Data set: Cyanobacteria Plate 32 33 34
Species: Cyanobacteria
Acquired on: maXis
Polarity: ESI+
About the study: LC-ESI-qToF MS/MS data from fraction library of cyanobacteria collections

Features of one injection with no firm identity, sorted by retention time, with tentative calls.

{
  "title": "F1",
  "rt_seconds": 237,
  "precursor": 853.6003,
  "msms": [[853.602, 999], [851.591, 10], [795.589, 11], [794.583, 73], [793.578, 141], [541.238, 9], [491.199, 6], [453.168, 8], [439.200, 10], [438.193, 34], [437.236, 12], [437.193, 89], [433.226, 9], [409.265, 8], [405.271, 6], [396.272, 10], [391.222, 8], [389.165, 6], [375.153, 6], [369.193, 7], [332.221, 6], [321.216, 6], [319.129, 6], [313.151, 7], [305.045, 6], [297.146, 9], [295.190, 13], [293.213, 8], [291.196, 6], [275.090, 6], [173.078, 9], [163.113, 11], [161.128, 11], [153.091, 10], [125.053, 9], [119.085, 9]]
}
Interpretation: Precursor loses C2H4O2 to 793.578. Fragments with one fitting formula: 119.085 C9H11+. Formula: undetermined. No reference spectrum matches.

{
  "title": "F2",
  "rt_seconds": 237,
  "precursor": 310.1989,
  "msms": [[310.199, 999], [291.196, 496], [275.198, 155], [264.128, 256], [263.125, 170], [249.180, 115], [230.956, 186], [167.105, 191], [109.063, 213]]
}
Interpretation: Tentative composition C15H29NNaO4+. This ion alone may not settle the call.

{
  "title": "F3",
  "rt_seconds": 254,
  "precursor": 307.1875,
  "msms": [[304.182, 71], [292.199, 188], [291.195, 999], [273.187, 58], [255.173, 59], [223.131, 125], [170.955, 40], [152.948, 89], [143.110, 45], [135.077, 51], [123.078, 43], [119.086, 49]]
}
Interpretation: Tentative composition C16H28NaO4+. A better scan would help confirm this.

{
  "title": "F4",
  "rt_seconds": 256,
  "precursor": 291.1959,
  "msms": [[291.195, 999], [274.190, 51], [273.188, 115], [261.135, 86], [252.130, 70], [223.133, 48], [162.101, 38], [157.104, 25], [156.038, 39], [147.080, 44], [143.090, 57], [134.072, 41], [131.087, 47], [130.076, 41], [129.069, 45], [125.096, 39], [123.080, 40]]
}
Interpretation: Tentative composition C18H27O3+.

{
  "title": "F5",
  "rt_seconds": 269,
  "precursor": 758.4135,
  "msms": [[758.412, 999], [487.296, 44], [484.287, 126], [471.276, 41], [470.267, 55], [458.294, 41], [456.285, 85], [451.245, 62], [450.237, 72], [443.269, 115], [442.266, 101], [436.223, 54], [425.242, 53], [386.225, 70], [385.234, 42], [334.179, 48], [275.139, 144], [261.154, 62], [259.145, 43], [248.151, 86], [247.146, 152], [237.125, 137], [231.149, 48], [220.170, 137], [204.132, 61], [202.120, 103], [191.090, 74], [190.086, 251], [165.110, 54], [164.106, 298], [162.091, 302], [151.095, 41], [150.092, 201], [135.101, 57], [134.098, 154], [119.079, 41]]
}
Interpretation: Tentative composition C42H56N5O8+.
Fragment ions: m/z 150.092 C9H12NO+; m/z 162.091 C10H12NO+; m/z 164.106 C10H14NO+; m/z 190.086 C11H12NO2+; m/z 220.170 C14H22NO+; m/z 231.149 C14H19N2O+; m/z 237.125 C15H15N3+•; m/z 248.151 C12H18N5O+; m/z 259.145 C15H19N2O2+; m/z 261.154 C10H21N4O4+; m/z 275.139 C15H19N2O3+; m/z 385.234 C19H33N2O6+; m/z 386.225 C13H32N5O8+; m/z 436.223 C25H30N3O4+; m/z 442.266 C20H36N5O6+; m/z 443.269 C29H35N2O2+; m/z 758.412 precursor

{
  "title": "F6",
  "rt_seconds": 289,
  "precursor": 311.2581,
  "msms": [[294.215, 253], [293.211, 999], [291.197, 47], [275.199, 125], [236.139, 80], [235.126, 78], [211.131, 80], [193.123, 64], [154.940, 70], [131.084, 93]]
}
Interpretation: Composition C19H35O3+; not identified further. A better scan would help confirm this. Some main peaks are unassigned, so the spectrum may be mixed.

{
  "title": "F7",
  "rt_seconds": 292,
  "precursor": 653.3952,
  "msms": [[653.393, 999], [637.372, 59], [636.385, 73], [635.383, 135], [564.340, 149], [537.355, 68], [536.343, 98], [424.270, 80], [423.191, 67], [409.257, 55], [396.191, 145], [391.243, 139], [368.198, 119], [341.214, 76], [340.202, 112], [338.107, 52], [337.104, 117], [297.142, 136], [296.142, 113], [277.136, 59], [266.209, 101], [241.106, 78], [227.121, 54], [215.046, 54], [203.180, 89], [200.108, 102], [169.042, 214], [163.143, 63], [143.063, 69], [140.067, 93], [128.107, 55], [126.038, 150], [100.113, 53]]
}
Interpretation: Precursor loses H2O to 635.383. Fragments with one fitting formula: 163.143 C7H19N2O2+. Formula: undetermined. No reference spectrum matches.

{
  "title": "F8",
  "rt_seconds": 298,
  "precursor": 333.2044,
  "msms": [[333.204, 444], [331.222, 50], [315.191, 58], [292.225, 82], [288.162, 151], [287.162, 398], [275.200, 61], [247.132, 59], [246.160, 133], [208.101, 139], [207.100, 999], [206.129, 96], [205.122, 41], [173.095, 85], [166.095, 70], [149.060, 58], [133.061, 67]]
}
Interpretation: C18H30NaO4+; most likely C18H30O4 as [M+Na]+. No structure assigned.
Fragment ions: m/z 149.060 C9H9O2+; m/z 173.095 C12H13O+; m/z 205.122 C13H17O2+; m/z 207.100 C10H16NaO3+; m/z 275.200 C18H27O2+; m/z 287.162 C16H24NaO3+; m/z 315.191 C18H28NaO3+; m/z 333.204 precursor
